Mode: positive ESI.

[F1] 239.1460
89.061 21 C4H9O2+
123.004 3
133.085 33 C6H13O3+
151.034 3
151.104 4
165.013 2
177.108 6
177.118 1
181.057 1
185.894 1
185.906 1
193.040 6
194.938 2
195.126 3
197.068 1
197.080 3
197.928 2
221.080 2
239.149 100 precursor
Interpretation: [M+H]+ of C10H22O6, probably pentaethylene glycol, OCCOCCOCCOCCOCCO. A better scan would help confirm this. Estimated probability 0.82. Retention time: 10.2 min.
Candidates for C10H22O6 [M+H]+, with the chance of each: pentaethylene glycol, OCCOCCOCCOCCOCCO: 0.82 | something else: 0.18

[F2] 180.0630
94.070 4
120.046 8 C7H6NO+ loss of C2H4O2
135.048 5
139.004 4
162.054 79 C9H8NO2+ loss of H2O
162.093 3
180.066 100 precursor
Interpretation: C9H10NO3+; most likely C9H9NO3 as [M+H]+. No structure assigned. Estimated probability 0.80. Retention time: 11.9 min.

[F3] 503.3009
87.042 10 C4H7O2+
87.048 4
89.061 57 C4H9O2+
133.085 100 C6H13O3+
177.113 59 C8H17O4+
221.141 18 C10H21O5+
309.185 4
326.965 11
415.268 17
Interpretation: [M+H]+ of C22H46O12, probably undecaethylene glycol, OCCOCCOCCOCCOCCOCCOCCOCCOCCOCCOCCO. Estimated probability 0.83. Retention time: 12.8 min.
Candidates for C22H46O12 [M+H]+, with the chance of each: undecaethylene glycol, OCCOCCOCCOCCOCCOCCOCCOCCOCCOCCOCCO: 0.83 | something else: 0.17

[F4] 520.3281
89.059 31 C4H9O2+
133.083 71
177.111 66 C8H17O4+
221.135 17 C17H17+
221.146 6
265.159 5 C19H21O+
281.056 5
281.063 8
282.052 19
309.176 3
309.201 7
327.190 5
353.215 5
415.231 8
415.260 8
459.271 10
459.317 8
503.280 13
503.306 100 C22H47O12+ loss of NH3
503.332 22
520.328 10 precursor
Interpretation: Tentatively undecaethylene glycol, OCCOCCOCCOCCOCCOCCOCCOCCOCCOCCOCCO (C22H46O12, [M+NH4]+). Another ion of the same compound would help confirm this. Estimated probability 0.52. Retention time: 12.8 min.

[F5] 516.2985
89.060 6 C4H9O2+
133.086 10 C6H13O3+
155.070 7 C8H11O3+
155.083 3
173.078 4
177.114 7 C8H17O4+
195.124 7 C8H19O5+
243.115 3
261.136 10
287.155 4
305.158 5
305.165 4
331.153 3
331.179 4
437.233 7
455.227 4
455.269 11
499.271 100 C22H43O12+ loss of NH3
499.304 12
Interpretation: C22H46NO12+; most likely C22H42O12 as [M+NH4]+. No structure assigned. A better scan would help confirm this. Estimated probability 0.73. Retention time: 12.5 min.
Candidates for C22H42O12 [M+NH4]+, with the chance of each: OCCOCCOCCOCCOC1COC2C(OCCOCCOCCOCCO)COC12: 0.41 | O=C(CCCCC(=O)OCCOCCOCCOCCO)OCCOCCOCCOCCO: 0.05 | something else: 0.54

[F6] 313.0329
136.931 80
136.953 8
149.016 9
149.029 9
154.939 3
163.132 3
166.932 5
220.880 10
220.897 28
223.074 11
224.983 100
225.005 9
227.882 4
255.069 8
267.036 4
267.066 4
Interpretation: Reads as inorganic or metal-containing ion. Estimated probability 0.80. Retention time: 9.3 min.

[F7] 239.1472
89.060 19 C4H9O2+
123.002 3
133.086 31 C6H13O3+
151.031 5
151.100 2
151.109 2
155.066 1
155.086 4
165.012 4
177.111 10 C8H17O4+ loss of C2H6O2
185.901 4
193.031 1
193.046 9
193.932 2
195.123 5 C8H19O5+ loss of C2H4O
197.070 6
197.086 1
197.926 3
221.081 5
239.149 100 precursor
Interpretation: [M+H]+ of C10H22O6, probably pentaethylene glycol, OCCOCCOCCOCCOCCO. Class: Organooxygen compounds. A better scan would help confirm this. Estimated probability 0.82. Retention time: 10.1 min.
Candidates for C10H22O6 [M+H]+, with the chance of each: pentaethylene glycol, OCCOCCOCCOCCOCCO: 0.82 | something else: 0.18

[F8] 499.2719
69.033 7 C4H5O+
89.059 35 C4H9O2+
99.044 18 C5H7O2+
111.049 10
125.071 7
131.071 7 C6H11O3+
133.086 54 C6H13O3+
155.069 49 C8H11O3+
173.078 19
175.097 21 C8H15O4+
177.107 36
199.085 8
199.094 8
219.114 14
243.118 41 C19H15+
261.134 16 C12H21O6+
287.150 27
305.158 50 C14H25O7+
305.180 7
411.227 8 C18H35O10+ loss of C4H8O2
411.250 8
499.277 100 precursor
Interpretation: C22H43O12+; most likely C22H42O12 as [M+H]+. No structure assigned. Estimated probability 0.77. Retention time: 12.5 min.
Candidates for C22H42O12 [M+H]+, with the chance of each: OCCOCCOCCOCCOC1COC2C(OCCOCCOCCOCCO)COC12: 0.19 | O=C(CCCCC(=O)OCCOCCOCCOCCO)OCCOCCOCCOCCO: 0.17 | something else: 0.64

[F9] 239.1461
89.061 28 C4H9O2+
123.001 1
133.086 44 C6H13O3+
151.038 3
151.099 5 C6H15O4+ loss of C4H8O2
177.110 14 C8H17O4+ loss of C2H6O2
181.060 2
192.004 1
193.047 5
195.118 2
195.129 1
221.083 3
239.148 100 precursor
Interpretation: [M+H]+ of C10H22O6, probably pentaethylene glycol, OCCOCCOCCOCCOCCO. Estimated probability 0.87. Retention time: 10.2 min.
Candidates for C10H22O6 [M+H]+, with the chance of each: pentaethylene glycol, OCCOCCOCCOCCOCCO: 0.87 | something else: 0.13

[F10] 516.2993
89.059 9 C4H9O2+
111.043 4 C6H7O2+
133.085 16 C6H13O3+
155.070 13 C8H11O3+
177.108 13
217.112 4
257.999 4
261.131 23 C12H21O6+
287.134 4
305.146 4
305.164 7
323.180 4
349.189 8
367.190 3
393.208 10
424.052 10
424.075 7
437.215 4
455.247 10 C20H39O11+ loss of C2H7NO
499.272 100 C22H43O12+ loss of NH3
499.317 4
516.292 12
Interpretation: Tentatively OCCOCCOCCOCCOC1COC2C(OCCOCCOCCOCCO)COC12 (C22H42O12, [M+NH4]+). Estimated probability 0.53. Retention time: 12.5 min.
Candidates for C22H42O12 [M+NH4]+, with the chance of each: OCCOCCOCCOCCOC1COC2C(OCCOCCOCCOCCO)COC12: 0.53 | O=C(CCCCC(=O)OCCOCCOCCOCCO)OCCOCCOCCOCCO: 0.07 | something else: 0.40

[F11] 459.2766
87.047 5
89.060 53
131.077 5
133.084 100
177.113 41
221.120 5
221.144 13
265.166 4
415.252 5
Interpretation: Ion formula C20H43O11+; adduct and structure open. Retention time: 12.5 min.

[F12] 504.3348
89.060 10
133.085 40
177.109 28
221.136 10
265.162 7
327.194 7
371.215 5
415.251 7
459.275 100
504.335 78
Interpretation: Ion formula probably C22H50NO11+. Retention time: 12.5 min.

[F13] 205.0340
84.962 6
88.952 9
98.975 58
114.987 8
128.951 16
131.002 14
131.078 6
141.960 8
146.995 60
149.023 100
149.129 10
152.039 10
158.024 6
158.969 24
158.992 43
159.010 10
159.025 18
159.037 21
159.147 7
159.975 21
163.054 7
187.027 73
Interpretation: Precursor loses C2H7N to 159.975, C2H6O to 158.992. Retention time: 9.1 min.

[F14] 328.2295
89.060 4
133.088 6 C6H13O3+
177.109 9
195.125 4
239.145 3
283.173 100 C12H27O7+ loss of C2H7N
328.231 31 precursor
Interpretation: Tentatively CCOCCOCCOCCOCCOCCOCCO (C14H30O7, [M+NH4]+). Estimated probability 0.59. Retention time: 10.9 min.
Candidates for C14H30O7 [M+NH4]+, with the chance of each: CCOCCOCCOCCOCCOCCOCCO: 0.59 | something else: 0.41

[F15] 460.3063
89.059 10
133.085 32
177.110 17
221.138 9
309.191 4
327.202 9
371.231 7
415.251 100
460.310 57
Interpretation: Precursor loses C2H7N to 415.251. Low-mass fragments fit 89.059 C4H9O2+. Retention time: 12.2 min.

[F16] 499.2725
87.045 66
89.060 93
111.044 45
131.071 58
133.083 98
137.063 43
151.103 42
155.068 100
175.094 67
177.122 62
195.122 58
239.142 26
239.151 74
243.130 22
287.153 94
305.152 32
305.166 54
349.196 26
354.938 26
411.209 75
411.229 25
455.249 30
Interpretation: Ion formula probably C22H43O12+. Another ion of the same compound would help confirm this. Retention time: 12.7 min.

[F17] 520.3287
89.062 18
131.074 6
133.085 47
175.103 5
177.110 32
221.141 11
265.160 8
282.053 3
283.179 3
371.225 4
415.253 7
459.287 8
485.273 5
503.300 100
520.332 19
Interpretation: Ion formula C22H50NO12+; adduct and structure open. Retention time: 12.8 min.

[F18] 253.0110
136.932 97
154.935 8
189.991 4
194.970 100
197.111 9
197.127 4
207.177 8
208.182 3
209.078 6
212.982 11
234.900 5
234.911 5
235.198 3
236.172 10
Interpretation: Reads as inorganic or metal-containing ion. Estimated probability 0.80. Retention time: 9.1 min.

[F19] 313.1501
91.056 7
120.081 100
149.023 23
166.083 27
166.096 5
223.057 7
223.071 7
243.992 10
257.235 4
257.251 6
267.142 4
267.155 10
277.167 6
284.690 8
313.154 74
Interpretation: Formula candidates: C13H21N4O5+, score 0.13. Retention time: 12.7 min.

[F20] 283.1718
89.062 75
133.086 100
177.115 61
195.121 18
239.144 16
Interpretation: Ion formula C12H27O7+; adduct and structure open. A better scan would help confirm this. Retention time: 11.0 min.

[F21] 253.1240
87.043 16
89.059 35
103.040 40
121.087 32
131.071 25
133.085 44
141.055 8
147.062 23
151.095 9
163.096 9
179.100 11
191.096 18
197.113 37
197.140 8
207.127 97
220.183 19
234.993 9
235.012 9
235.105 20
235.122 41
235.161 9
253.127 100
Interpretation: Low-mass fragments fit 89.059 C4H9O2+, 87.043 C4H7O2+. Retention time: 10.2 min.

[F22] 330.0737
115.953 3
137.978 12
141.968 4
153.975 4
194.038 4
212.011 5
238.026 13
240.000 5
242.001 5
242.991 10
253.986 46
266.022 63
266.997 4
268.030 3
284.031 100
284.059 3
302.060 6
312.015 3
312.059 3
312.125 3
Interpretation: Formula candidates: C12H16N3O6S+, score 0.23. Precursor loses C2H6O to 284.031. Retention time: 12.4 min.

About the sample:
MS platform: TripleTOF 5600
This injection: run type: blank; method: TripleTOF 5600+ positive, Phenyl-Hexyl nanoLC
Data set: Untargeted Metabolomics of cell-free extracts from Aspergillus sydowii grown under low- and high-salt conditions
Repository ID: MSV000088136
